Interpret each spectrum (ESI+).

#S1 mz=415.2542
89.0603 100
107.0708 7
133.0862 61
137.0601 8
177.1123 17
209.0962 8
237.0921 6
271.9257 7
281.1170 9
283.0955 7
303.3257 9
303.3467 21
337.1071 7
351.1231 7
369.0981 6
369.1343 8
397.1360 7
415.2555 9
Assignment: [M+H]+ of C18H38O10, probably Nonaethylene glycol, OCCOCCOCCOCCOCCOCCOCCOCCOCCO. Eluted at 5.6 min.
Peak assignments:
415.2555: precursor
209.0962: C15H13O+
177.1123: C8H17O4+ (piece *CCOCCOCCOCCO)
137.0601: C8H9O2+
133.0862: C6H13O3+ (piece *CCOCCOCCO)
107.0708: C4H11O3+ (piece *OCCOCCO)
89.0603: C4H9O2+ (piece *CCOCCO)
Chance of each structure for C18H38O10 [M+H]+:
Nonaethylene glycol, OCCOCCOCCOCCOCCOCCOCCOCCOCCO, p=0.83
COCOCOCCCOCOCCCOCOCCCOCCOCCO, p=0.03
not listed, p=0.14

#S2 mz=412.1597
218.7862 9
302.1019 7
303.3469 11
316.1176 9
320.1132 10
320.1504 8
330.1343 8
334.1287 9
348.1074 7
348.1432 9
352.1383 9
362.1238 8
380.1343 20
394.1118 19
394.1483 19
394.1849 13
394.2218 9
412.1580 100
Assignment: Mass differences fit CH4O to 380.1343. Eluted at 5.6 min.

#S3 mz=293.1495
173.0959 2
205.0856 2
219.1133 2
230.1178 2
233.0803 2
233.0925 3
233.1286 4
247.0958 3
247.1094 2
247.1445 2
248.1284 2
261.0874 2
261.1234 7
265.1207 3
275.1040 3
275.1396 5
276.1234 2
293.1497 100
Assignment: Likely formula C15H20N2O4 ([M+H]+, ion C15H21N2O4+). Eluted at 5.7 min.
Peak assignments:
293.1497: precursor
276.1234: C15H18NO4+ (NH3 lost)
275.1396: C15H19N2O3+ (H2O lost)
261.1234: C14H17N2O3+ (CH4O lost)
248.1284: C14H18NO3+ (CH3NO lost)
247.1445: C14H19N2O2+ (CH2O2 lost)
247.1094: C13H15N2O3+ (C2H6O lost)
233.1286: C13H17N2O2+ (C2H4O2 lost)
233.0925: C12H13N2O3+ (C3H8O lost)
230.1178: C14H16NO2+ (CH5NO2 lost)
219.1133: C12H15N2O2+ (C3H6O2 lost)
205.0856: C12H13O3+ (C3H8N2O lost)
173.0959: C12H13O+

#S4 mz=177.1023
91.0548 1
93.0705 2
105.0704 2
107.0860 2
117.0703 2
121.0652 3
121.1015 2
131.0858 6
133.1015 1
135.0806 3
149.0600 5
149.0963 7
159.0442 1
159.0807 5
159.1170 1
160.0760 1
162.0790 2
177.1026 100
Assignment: Likely formula C10H12N2O ([M+H]+, ion C10H13N2O+). Eluted at 5.6 min.

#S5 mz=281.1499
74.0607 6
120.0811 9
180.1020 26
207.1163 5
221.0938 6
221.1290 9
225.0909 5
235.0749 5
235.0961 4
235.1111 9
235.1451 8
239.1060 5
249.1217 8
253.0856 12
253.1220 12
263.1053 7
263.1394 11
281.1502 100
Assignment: Likely formula C14H20N2O4 ([M+H]+, ion C14H21N2O4+). Eluted at 5.8 min.

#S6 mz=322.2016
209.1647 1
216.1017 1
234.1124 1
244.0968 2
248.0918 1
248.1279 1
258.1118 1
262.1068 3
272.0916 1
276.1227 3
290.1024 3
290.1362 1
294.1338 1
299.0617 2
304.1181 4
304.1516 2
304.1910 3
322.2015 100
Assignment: Best ion formula, uncertain: C18H28NO4+. The call may need more than this one scan. Eluted at 5.8 min.

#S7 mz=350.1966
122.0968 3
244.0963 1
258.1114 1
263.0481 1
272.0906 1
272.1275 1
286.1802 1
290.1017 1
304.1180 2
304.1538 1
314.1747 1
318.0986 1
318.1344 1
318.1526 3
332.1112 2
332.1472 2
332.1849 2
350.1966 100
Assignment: Best ion formula, uncertain: C19H28NO5+. A better scan would help confirm this. Eluted at 5.6 min.

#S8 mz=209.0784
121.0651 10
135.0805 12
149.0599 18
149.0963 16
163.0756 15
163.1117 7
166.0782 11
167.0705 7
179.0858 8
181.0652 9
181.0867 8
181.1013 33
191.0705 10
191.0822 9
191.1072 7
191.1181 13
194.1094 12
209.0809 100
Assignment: Unknown. Eluted at 5.5 min.

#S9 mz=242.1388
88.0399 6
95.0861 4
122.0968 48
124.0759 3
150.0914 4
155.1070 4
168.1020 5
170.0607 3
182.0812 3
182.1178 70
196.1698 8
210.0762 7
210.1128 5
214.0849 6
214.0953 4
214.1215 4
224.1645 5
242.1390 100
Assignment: Tentatively C=C(C)C1CNC(C(=O)OC)C1CC(=O)OC (C12H19NO4, [M+H]+). Likely class: Carboxylic acids and derivatives. Eluted at 5.6 min.
Peak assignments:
242.1390: precursor
210.1128: C11H16NO3+ (CH4O lost)
182.1178: C10H16NO2+ (C2H4O2 lost)
182.0812: C9H12NO3+ (C3H8O lost)
168.1020: C9H14NO2+ (C3H6O2 lost)
155.1070: C9H15O2+ (C3H5NO2 lost)
150.0914: C9H12NO+ (C3H8O3 lost)
124.0759: C7H10NO+
122.0968: C8H12N+
95.0861: C7H11+
88.0399: C3H6NO2+
Chance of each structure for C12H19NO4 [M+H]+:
C=C(C)C1CNC(C(=O)OC)C1CC(=O)OC, p=0.59
not listed, p=0.41

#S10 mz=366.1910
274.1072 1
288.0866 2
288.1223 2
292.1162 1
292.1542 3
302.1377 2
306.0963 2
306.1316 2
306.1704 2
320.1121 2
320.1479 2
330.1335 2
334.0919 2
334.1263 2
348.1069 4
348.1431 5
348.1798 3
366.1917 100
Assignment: Mass differences fit C2H4O2 to 306.1704. Eluted at 5.5 min.

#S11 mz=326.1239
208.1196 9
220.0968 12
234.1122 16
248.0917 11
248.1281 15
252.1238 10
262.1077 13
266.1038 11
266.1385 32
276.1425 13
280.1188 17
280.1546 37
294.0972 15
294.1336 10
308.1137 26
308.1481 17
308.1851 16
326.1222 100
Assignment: Composition C15H20NO7+; not identified further. Eluted at 5.6 min.
Peak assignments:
326.1222: precursor
308.1137: C15H18NO6+ (H2O lost)
294.0972: C14H16NO6+ (CH4O lost)
280.1188: C14H18NO5+ (CH2O2 lost)
266.1038: C13H16NO5+ (C2H4O2 lost)
262.1077: C14H16NO4+ (CH2O2 + H2O lost)
252.1238: C13H18NO4+ (C2H2O3 lost)
248.1281: C14H18NO3+ (CH2O4 lost)
248.0917: C13H14NO4+ (C2H6O3 lost)
220.0968: C12H14NO3+

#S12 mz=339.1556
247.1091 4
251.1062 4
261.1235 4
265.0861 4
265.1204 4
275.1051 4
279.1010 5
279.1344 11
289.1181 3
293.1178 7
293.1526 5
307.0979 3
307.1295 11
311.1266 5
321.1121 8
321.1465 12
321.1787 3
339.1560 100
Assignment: Composition C16H23N2O6+; not identified further. Another ion of the same compound would help confirm this. Eluted at 5.8 min.

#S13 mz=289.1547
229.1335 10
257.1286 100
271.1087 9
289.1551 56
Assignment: Tentatively COC(=O)c1ccc(C)cc1C1=NC(C)(C(C)C)C(=O)N1 (C16H20N2O3, [M+H]+). Eluted at 5.5 min.
Peak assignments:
289.1551: precursor
257.1286: C15H17N2O2+ (CH4O lost)
229.1335: C14H17N2O+ (C2H4O2 lost)
Chance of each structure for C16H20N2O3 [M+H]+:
COC(=O)c1ccc(C)cc1C1=NC(C)(C(C)C)C(=O)N1, p=0.61
Imazamethabenz methyl (meta), COC(=O)c1cc(C)ccc1C1=NC(C)(C(C)C)C(=O)N1, p=0.16
Rollipyrrole, C=CC1=C(C)C(=O)NC1(C=C1NC(=O)C(CC)=C1C)OC, p=0.06
CCC1=C(C)C(=O)NC1=Cc1[nH]c(C)c(C(=O)OC)c1C, p=0.04
not listed, p=0.13

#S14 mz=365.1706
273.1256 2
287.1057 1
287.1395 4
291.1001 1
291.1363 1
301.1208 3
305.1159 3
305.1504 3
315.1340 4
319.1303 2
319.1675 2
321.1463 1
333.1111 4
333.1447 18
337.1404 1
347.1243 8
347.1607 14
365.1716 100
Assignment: Composition C18H25N2O6+; not identified further. A better scan would help confirm this. Eluted at 5.5 min.
Peak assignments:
365.1716: precursor
347.1607: C18H23N2O5+ (H2O lost)
337.1404: C16H21N2O6+ (C2H4 lost)
333.1447: C17H21N2O5+ (CH4O lost)
321.1463: C16H21N2O5+ (C2H4O lost)
319.1675: C17H23N2O4+ (CH2O2 lost)
319.1303: C16H19N2O5+ (C2H6O lost)
315.1340: C17H19N2O4+ (CH6O2 lost)
305.1504: C16H21N2O4+ (C2H4O2 lost)
287.1395: C16H19N2O3+ (C2H6O3 lost)

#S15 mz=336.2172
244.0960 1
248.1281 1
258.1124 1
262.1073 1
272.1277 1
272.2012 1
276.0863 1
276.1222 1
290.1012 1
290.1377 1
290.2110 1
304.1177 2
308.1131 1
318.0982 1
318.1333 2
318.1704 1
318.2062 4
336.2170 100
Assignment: Best ion formula, uncertain: C19H30NO4+. Eluted at 5.8 min.

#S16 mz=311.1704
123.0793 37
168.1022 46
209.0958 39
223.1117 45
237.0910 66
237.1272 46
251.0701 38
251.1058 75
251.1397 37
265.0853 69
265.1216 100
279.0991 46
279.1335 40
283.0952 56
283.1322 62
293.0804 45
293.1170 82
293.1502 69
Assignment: Best ion formula, uncertain: C13H27O8+. The call may need more than this one scan. Eluted at 5.6 min.

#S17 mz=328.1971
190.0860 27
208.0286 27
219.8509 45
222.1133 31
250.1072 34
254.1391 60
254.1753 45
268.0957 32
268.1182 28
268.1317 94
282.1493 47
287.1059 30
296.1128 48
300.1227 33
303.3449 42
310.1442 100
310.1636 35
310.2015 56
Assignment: Not annotated. Eluted at 5.6 min.

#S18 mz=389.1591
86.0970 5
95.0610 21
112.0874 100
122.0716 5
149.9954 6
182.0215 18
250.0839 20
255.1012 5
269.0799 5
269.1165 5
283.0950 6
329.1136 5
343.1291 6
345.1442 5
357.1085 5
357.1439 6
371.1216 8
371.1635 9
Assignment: By mass alone: 122.0716 C6H8N3+, 112.0874 C5H10N3+, 95.0610 C5H7N2+, 86.0970 C5H12N+. Eluted at 5.6 min.

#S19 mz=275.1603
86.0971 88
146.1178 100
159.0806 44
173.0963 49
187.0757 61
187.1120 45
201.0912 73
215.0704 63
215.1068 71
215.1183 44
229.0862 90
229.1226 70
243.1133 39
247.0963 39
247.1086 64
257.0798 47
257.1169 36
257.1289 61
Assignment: Best ion formula, uncertain: C12H23N2O5+. Eluted at 5.6 min.

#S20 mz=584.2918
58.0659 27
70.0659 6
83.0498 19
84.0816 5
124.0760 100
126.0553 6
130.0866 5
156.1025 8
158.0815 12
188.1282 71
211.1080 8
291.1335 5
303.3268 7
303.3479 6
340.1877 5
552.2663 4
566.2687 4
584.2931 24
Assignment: By mass alone: 158.0815 C7H12NO3+, 156.1025 C8H14NO2+, 130.0866 C6H12NO2+, 126.0553 C6H8NO2+, 124.0760 C7H10NO+, 84.0816 C5H10N+, 83.0498 C5H7O+, 70.0659 C4H8N+, 58.0659 C3H8N+. Eluted at 5.5 min.

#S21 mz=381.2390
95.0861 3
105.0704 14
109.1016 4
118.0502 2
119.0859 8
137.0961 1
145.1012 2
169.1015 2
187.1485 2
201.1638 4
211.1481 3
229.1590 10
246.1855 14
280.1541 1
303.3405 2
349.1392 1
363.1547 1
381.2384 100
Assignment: By mass alone: 169.1015 C13H13+, 145.1012 C11H13+, 119.0859 C9H11+, 118.0502 C4H8NO3+, 109.1016 C8H13+, 105.0704 C8H9+, 95.0861 C7H11+. Ranked ion formulas (unconfirmed): C20H33N2O5+ 0.47. Eluted at 5.6 min.

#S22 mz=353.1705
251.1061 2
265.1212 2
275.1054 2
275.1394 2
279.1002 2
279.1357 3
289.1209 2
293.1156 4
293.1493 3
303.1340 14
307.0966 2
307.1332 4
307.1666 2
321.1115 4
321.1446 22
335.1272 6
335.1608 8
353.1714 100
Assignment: Best ion formula, uncertain: C17H25N2O6+. Another ion of the same compound would help confirm this. Eluted at 5.7 min.
Peak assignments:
353.1714: precursor
335.1608: C17H23N2O5+ (H2O lost)
321.1446: C16H21N2O5+ (CH4O lost)
307.1666: C16H23N2O4+ (CH2O2 lost)
303.1340: C16H19N2O4+ (CH6O2 lost)
279.1357: C14H19N2O4+ (C3H6O2 lost)
275.1394: C15H19N2O3+ (C2H6O3 lost)

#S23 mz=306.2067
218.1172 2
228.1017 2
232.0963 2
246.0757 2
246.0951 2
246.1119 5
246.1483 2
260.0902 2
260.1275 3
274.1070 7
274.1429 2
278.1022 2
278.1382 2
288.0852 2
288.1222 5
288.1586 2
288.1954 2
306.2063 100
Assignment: Best ion formula, uncertain: C18H28NO3+. Eluted at 5.8 min.

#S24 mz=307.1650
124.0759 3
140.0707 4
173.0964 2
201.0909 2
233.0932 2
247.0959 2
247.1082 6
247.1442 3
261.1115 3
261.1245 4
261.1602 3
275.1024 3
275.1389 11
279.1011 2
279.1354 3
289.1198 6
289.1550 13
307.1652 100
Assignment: Likely formula C16H22N2O4 ([M+H]+, ion C16H23N2O4+). Eluted at 5.8 min.
Peak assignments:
307.1652: precursor
289.1550: C16H21N2O3+ (H2O lost)
279.1354: C14H19N2O4+ (C2H4 lost)
275.1389: C15H19N2O3+ (CH4O lost)
261.1602: C15H21N2O2+ (CH2O2 lost)
261.1245: C14H17N2O3+ (C2H6O lost)
247.1442: C14H19N2O2+ (C2H4O2 lost)
247.1082: C13H15N2O3+ (C3H8O lost)
233.0932: C12H13N2O3+ (C4H10O lost)
201.0909: C13H13O2+
173.0964: C12H13O+
140.0707: C7H10NO2+
124.0759: C7H10NO+

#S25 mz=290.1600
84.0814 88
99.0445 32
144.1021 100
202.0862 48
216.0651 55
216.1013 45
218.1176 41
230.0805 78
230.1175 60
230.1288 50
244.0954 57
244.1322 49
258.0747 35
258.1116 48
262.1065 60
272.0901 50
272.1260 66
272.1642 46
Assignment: Mass differences fit C6H10O4 to 144.1021. By mass alone: 144.1021 C7H14NO2+, 99.0445 C5H7O2+, 84.0814 C5H10N+. Possible markers: 84.0814 (lysine or pipecolate immonium). Eluted at 5.7 min.

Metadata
Listed for the study as a whole: Synechococcus, environmental samples
Instrument: Orbitrap QExactive HF
Preparation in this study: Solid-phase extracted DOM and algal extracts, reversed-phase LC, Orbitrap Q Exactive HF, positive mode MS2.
Run details: material: marine DOM
Study: DOM Interlab-LCMS 2021 - lab15
Repository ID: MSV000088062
